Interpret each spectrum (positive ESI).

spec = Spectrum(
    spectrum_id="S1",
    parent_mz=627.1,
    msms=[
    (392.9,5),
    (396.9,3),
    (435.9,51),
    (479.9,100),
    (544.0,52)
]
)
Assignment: Likely inorganic or metal-containing ion. Estimated probability 0.65. RT = 632 s

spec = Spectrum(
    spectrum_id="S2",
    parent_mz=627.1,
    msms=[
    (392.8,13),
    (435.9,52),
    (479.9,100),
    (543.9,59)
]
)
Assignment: Likely inorganic or metal-containing ion. Estimated probability 0.65. RT = 635 s

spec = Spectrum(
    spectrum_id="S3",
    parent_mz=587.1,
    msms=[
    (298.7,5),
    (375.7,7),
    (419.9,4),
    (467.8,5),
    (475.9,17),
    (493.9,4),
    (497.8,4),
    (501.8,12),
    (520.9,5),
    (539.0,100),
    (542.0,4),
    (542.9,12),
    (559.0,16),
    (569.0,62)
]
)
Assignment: Likely inorganic or metal-containing ion. Estimated probability 0.65. RT = 636 s

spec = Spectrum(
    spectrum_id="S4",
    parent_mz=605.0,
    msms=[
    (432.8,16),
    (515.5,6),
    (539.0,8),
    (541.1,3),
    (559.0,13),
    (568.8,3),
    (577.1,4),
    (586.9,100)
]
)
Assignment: Likely inorganic or metal-containing ion. Estimated probability 0.65. RT = 679 s

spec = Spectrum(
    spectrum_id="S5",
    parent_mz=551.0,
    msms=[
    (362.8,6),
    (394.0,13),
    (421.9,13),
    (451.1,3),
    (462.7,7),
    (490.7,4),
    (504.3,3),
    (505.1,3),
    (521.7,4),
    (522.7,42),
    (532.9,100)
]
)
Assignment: Likely inorganic or metal-containing ion. Estimated probability 0.65. RT = 707 s

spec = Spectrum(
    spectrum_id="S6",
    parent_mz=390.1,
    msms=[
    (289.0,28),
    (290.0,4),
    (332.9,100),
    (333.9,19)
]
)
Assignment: Likely inorganic or metal-containing ion. Estimated probability 0.65. RT = 760 s

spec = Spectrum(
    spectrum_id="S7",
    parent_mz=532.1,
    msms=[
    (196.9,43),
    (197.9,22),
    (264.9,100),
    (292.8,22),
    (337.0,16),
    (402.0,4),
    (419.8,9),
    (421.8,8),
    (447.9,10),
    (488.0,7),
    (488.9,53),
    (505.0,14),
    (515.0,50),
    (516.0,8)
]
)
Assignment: Likely inorganic or metal-containing ion. Estimated probability 0.65. RT = 870 s

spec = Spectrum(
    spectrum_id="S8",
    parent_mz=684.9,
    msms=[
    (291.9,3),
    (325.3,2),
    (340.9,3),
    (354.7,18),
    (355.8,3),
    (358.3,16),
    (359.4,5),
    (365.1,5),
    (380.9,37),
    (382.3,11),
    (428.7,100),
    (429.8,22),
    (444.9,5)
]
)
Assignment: Likely inorganic or metal-containing ion. Estimated probability 0.65. RT = 1339 s

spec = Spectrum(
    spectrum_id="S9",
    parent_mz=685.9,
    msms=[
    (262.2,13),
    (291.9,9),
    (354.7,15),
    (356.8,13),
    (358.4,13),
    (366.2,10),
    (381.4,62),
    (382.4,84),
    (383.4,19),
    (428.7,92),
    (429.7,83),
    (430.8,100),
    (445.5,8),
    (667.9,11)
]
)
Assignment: Likely inorganic or metal-containing ion. Estimated probability 0.65. RT = 1353 s

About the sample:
Organism or sample type: Microcystis aeruginosa
MS platform: LCQ Classic
Study: Microcystis aeruginosa
